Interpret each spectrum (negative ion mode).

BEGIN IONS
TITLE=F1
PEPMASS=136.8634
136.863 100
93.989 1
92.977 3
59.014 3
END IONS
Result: Likely inorganic or metal-containing ion. A better scan would help confirm this. Retention time: 155 s. Collision energy 77.

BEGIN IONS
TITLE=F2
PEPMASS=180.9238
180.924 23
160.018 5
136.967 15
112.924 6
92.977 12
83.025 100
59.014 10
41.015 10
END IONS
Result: No confident formula. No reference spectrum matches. Retention time: 155 s. Collision energy 77.

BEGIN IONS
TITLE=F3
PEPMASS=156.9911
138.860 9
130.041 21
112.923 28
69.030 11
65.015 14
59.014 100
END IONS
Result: Neutral losses: H3PO4 to 59.014. No confident formula. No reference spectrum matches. The spectrum may be mixed. Retention time: 155 s. Collision energy 77.

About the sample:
Instrument: Thermo Orbitrap Exploris 240
Run type: pooled QC
Sample metadata: material: Bacterial cells
Dataset: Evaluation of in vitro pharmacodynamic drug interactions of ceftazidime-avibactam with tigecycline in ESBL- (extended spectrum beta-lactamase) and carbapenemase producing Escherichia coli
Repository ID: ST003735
